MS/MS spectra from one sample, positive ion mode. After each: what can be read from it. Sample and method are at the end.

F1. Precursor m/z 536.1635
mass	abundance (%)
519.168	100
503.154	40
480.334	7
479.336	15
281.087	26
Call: Reads as siloxane background ion. This scan alone may not settle the call. Eluted at 2522 s.

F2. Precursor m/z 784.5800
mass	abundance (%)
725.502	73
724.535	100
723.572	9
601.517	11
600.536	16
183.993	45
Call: Likely formula C44H82NO8P ([M+H]+, ion C44H83NO8P+). This scan alone may not settle the call. Eluted at 2571 s.
Peak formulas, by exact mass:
- 725.502: C41H74O8P+ loss of C3H9N
- 601.517: C39H69O4+
- 600.536: C39H70NO3+

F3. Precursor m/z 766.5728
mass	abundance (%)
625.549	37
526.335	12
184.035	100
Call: Best ion formula, uncertain: C44H81NO7P+. This scan alone may not settle the call. Eluted at 2480 s.
Peak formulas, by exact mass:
- 184.035: C4H11NO5P+

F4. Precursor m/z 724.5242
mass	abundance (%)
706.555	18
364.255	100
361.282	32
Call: Best ion formula, uncertain: C41H75NO7P+. Eluted at 2508 s.

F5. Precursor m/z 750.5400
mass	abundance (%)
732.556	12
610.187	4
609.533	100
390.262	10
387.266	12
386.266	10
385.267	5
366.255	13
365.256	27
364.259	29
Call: Best ion formula, uncertain: C43H77NO7P+. This scan alone may not settle the call. Eluted at 2527 s.
Peak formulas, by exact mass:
- 609.533: C38H74O3P+
- 390.262: C23H36NO4+

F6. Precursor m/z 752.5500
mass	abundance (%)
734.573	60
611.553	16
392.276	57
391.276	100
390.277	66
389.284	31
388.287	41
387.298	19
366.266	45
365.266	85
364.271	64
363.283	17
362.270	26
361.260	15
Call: Ranked ion formulas (unconfirmed): C43H79NO7P+, score 0.12. Eluted at 2579 s.

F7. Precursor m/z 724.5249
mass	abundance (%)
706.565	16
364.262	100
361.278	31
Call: Best ion formula, uncertain: C41H75NO7P+. Class: Glycerophospholipids. Eluted at 2631 s.

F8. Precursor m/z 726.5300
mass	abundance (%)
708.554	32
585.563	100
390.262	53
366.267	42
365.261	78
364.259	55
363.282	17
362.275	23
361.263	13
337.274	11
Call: Best ion formula, uncertain: C41H75NO7P+. The selected precursor is its M+2 isotope peak. Eluted at 2615 s.

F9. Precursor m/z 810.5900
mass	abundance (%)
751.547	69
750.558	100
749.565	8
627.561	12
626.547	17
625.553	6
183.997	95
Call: Probably PC 38:4, C46H84NO8P, as [M+H]+. Eluted at 2594 s.
Peak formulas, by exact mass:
- 625.553: C42H73O3+

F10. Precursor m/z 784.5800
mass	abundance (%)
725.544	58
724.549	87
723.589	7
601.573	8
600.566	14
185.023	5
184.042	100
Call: Tentatively the lipid PC 36:3 (C44H82NO8P, [M+H]+). This scan alone may not settle the call. Eluted at 2632 s.
Peak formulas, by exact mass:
- 725.544: C42H78O7P+ loss of C2H5NO

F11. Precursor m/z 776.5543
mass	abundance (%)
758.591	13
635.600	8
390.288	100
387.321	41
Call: Best ion formula, uncertain: C45H79NO7P+. This scan alone may not settle the call. Eluted at 2593 s.

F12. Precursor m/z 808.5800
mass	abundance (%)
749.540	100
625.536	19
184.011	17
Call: Best ion formula, uncertain: C44H84NNaO8P+. This scan alone may not settle the call. Eluted at 2614 s.
Peak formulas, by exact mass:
- 184.011: C5H8NNaO3P+

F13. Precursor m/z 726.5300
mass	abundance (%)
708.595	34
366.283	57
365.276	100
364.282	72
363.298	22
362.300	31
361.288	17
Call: Ranked ion formulas (unconfirmed): C44H72NO7+, score 0.17. Eluted at 2550 s.

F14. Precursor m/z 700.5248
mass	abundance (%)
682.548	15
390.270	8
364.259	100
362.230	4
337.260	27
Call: The ion is C39H75NO7P+. Class: Glycerophospholipids. This scan alone may not settle the call. Eluted at 2604 s.
Peak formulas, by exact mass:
- 362.230: C21H32NO4+

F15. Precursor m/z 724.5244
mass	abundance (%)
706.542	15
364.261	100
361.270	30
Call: Best ion formula, uncertain: C41H75NO7P+. Class: Glycerophospholipids. Eluted at 2569 s.
Peak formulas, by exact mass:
- 361.270: C23H37O3+

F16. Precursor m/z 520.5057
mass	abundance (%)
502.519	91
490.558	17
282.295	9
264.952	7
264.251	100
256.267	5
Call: The ion is C34H66NO2+. This scan alone may not settle the call. Some main peaks are unassigned, so the spectrum may be mixed. Eluted at 2632 s.

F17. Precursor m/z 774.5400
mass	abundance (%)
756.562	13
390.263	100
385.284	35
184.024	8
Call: Best ion formula, uncertain: C45H77NO7P+. This scan alone may not settle the call. Eluted at 2543 s.
Peak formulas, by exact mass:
- 390.263: C23H36NO4+

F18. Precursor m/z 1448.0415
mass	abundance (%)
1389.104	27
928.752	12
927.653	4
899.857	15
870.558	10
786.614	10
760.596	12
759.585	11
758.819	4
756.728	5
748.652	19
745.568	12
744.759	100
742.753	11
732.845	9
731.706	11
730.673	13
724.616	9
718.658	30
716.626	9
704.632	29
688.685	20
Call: Best ion formula, uncertain: C82H149N2O14P2+. Another ion of the same compound would help confirm this. Some main peaks are unassigned, so the spectrum may be mixed. Eluted at 2578 s.

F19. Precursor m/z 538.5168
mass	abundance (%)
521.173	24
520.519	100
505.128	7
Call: Best ion formula, uncertain: C34H68NO3+. Some main peaks are unassigned, so the spectrum may be mixed. Eluted at 2637 s.

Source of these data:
Organism: Homo sapiens
Instrument: LTQ Orbitrap Velos
Preparation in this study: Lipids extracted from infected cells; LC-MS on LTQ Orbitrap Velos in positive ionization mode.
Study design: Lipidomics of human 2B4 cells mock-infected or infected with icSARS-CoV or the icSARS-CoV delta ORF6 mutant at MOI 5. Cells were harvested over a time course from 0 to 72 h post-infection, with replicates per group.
This injection: method: lipidomics, positive ionization, LTQ Orbitrap Velos; dose: MOI 5; time: 60 h post-infection; material: cells; treatment: mock infection; strain: 2B4
Study: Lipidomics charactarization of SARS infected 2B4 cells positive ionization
